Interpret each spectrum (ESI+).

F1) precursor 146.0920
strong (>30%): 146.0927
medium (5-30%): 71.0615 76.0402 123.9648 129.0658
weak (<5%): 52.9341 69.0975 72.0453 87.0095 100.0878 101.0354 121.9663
Low-mass fragments fit 129.0658 C5H9N2O2+, 76.0402 C2H6NO2+, 72.0453 C3H6NO+, 71.0615 C3H7N2+. Observed at 504 s.

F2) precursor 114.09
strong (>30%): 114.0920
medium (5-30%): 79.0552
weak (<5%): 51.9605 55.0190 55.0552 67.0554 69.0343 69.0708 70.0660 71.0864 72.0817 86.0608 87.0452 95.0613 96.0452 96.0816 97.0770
Low-mass fragments fit 72.0817 C4H10N+, 70.0660 C4H8N+. Observed at 507 s.

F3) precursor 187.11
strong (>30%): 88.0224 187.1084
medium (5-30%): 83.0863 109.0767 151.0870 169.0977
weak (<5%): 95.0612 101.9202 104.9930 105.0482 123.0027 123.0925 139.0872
Low-mass fragments fit 139.0872 C7H11N2O+, 109.0767 C6H9N2+, 95.0612 C5H7N2+, 83.0863 C6H11+. Observed at 499 s.

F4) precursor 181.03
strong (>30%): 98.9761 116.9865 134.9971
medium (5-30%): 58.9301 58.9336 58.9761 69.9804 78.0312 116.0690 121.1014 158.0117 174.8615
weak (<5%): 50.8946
Likely calcium adduct ion: CaC9H10Na+. Observed at 495 s.

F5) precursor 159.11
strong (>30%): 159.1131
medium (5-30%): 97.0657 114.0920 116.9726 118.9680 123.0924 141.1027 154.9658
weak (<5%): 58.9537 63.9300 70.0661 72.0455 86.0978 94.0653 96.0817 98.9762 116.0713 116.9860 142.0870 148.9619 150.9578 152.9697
No annotation. Observed at 508 s.

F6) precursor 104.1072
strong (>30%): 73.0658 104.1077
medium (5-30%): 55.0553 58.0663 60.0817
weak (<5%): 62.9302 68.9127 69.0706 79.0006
Low-mass fragments fit 73.0658 C4H9O+, 60.0817 C3H10N+. Observed at 499 s.

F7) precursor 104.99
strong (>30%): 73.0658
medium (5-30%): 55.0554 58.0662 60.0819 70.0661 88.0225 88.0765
No confident match or formula. Observed at 502 s.

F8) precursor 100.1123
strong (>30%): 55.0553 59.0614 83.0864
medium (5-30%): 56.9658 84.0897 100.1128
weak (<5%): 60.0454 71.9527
Low-mass fragments fit 83.0864 C6H11+. Observed at 504 s.

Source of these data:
Source: Bradyrhizobium
Acquired on: Q Exactive
Study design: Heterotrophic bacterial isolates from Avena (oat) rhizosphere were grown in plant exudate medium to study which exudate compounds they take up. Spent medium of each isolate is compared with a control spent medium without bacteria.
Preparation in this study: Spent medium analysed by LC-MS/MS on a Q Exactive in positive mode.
Run details: strain: URHA0013; treatment: bacterial isolate incubation in plant exudates; method: Q Exactive, positive mode, LC-MS/MS; material: spent medium
Dataset: Avena isolates exudates uptake
Tags: Avena, isolates, exudates, uptake
MassIVE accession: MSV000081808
